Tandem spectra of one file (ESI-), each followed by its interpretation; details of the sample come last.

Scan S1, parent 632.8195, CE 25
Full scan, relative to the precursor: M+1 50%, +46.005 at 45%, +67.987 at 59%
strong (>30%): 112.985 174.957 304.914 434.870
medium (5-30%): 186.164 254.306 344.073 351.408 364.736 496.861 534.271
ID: Reads as inorganic or metal-containing ion. Estimated probability 0.80. Retention 0.4 min.

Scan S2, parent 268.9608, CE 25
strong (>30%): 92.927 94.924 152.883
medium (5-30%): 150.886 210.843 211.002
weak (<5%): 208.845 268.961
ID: Reads as inorganic or metal-containing ion. Estimated probability 0.65. The spectrum may be mixed. Retention 0.8 min.

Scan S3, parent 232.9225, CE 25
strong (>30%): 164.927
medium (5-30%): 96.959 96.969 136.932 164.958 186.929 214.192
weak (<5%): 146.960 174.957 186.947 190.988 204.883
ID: Reads as inorganic or metal-containing ion. Estimated probability 0.80. The spectrum may be mixed. Retention 0.2 min.

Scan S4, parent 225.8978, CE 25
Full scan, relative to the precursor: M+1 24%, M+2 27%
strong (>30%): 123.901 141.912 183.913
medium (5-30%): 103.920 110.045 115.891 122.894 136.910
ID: Reads as inorganic or metal-containing ion. Estimated probability 0.80. Retention 0.5 min.

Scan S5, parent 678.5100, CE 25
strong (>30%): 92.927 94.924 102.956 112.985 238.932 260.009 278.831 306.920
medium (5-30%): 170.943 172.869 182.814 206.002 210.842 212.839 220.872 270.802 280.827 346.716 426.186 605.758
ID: Reads as inorganic or metal-containing ion. Estimated probability 0.80. Retention 0.8 min.

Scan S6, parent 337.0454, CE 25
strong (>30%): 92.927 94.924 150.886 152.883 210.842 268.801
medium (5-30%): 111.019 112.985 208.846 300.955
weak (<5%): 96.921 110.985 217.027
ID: Reads as inorganic or metal-containing ion. Estimated probability 0.65. Retention 0.8 min.

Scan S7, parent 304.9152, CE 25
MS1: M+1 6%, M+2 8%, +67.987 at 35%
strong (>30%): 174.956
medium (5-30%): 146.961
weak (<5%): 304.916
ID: Reads as inorganic or metal-containing ion. This scan alone may not settle the call. Estimated probability 0.78. Retention 0.6 min.

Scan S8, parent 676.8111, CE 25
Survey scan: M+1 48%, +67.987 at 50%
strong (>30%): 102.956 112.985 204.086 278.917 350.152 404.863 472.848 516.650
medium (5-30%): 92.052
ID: Reads as inorganic or metal-containing ion. Estimated probability 0.80. Retention 0.3 min.

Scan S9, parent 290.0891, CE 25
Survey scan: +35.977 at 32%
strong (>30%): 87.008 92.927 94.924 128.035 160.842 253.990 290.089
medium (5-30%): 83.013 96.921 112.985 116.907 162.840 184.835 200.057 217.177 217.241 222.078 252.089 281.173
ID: Tentative composition C11H16NO8-. The call may need more than this one scan. Some main peaks are unassigned, so the spectrum may be mixed. Retention 0.8 min.

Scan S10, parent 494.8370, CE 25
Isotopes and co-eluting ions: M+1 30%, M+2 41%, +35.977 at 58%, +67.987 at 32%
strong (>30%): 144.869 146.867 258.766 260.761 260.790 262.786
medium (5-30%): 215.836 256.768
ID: Reads as inorganic or metal-containing ion. Estimated probability 0.65. Retention 0.8 min.

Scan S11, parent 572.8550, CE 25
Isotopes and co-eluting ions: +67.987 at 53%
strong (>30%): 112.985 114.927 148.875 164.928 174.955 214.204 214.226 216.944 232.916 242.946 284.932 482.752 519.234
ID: Reads as inorganic or metal-containing ion. Estimated probability 0.65. Retention 0.4 min.

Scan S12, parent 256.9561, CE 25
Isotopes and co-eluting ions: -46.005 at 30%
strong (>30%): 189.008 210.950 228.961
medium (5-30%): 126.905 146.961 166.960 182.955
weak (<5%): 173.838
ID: Reads as inorganic or metal-containing ion. Estimated probability 0.80. Retention 0.3 min.

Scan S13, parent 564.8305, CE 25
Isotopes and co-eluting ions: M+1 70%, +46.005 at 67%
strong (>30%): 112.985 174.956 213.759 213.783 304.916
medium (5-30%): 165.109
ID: Reads as inorganic or metal-containing ion. Estimated probability 0.65. Retention 0.7 min.

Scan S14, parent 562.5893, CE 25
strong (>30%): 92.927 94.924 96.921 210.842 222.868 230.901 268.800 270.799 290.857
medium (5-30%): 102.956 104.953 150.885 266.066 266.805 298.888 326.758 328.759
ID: Reads as inorganic or metal-containing ion. Estimated probability 0.80. Retention 0.8 min.

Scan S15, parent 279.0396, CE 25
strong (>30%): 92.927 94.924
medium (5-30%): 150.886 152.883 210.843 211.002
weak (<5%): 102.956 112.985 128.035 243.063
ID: Reads as inorganic or metal-containing ion. Estimated probability 0.80. The spectrum may be mixed. Retention 0.8 min.

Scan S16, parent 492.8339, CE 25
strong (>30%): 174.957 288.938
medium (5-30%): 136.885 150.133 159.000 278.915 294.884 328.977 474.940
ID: Reads as inorganic or metal-containing ion. Estimated probability 0.80. The spectrum may be mixed. Retention 0.6 min.

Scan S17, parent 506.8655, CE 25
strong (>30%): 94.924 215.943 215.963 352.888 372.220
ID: Reads as inorganic or metal-containing ion. Estimated probability 0.65. Retention 0.8 min.

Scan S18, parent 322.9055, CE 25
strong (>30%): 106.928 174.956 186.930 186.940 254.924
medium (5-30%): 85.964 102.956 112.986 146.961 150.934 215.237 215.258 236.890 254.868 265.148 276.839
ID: Reads as inorganic or metal-containing ion. Estimated probability 0.80. The spectrum may be mixed. Retention 0.3 min.

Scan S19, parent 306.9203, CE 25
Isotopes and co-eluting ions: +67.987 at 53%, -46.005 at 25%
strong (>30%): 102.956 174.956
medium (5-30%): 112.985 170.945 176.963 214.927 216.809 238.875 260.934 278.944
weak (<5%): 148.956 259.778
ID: Reads as inorganic or metal-containing ion. Estimated probability 0.80. Retention 0.1 min.

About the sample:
Species: Homo sapiens
Instrument: ABI Sciex 6600 TripleTOF
Study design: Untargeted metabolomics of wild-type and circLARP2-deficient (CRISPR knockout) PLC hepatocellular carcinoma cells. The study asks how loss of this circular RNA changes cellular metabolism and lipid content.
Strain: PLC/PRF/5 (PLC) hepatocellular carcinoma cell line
Genotype: circLARP2 knockout
Material: Cultured cells
Sample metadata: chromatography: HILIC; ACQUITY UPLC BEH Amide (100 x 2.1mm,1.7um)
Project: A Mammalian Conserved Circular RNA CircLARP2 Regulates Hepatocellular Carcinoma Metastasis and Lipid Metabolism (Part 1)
